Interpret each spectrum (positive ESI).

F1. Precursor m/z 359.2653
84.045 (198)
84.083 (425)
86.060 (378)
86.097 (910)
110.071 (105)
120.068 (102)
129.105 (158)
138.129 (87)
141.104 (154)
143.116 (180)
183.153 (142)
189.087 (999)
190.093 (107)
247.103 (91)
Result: By mass alone: 86.097 C5H12N+, 86.060 C4H8NO+. Elutes at 85 s.

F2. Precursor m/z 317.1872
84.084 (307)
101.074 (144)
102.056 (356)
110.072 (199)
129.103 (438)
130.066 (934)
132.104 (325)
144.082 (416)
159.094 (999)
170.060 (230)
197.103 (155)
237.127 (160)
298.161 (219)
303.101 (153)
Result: By mass alone: 129.103 C6H13N2O+. Elutes at 98 s.

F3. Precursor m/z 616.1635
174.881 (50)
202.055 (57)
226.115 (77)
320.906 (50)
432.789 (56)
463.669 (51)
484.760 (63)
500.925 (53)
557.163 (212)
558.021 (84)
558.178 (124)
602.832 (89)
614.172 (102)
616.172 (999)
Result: Unknown. Elutes at 252 s.

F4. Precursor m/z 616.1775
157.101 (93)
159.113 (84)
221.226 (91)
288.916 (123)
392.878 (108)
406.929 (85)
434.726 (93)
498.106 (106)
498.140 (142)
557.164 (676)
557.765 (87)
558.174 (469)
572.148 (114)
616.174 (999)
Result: By mass alone: 159.113 C7H15N2O2+, 157.101 C12H13+. Elutes at 272 s.

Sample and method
MS platform: maXis
Extract: methanol
Strain: Phascolarctobacterium sp. 3_1_syn4
Method: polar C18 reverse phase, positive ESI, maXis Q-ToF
Run type: medium control
Medium: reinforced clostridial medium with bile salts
Time: 72 h anaerobic incubation
Title: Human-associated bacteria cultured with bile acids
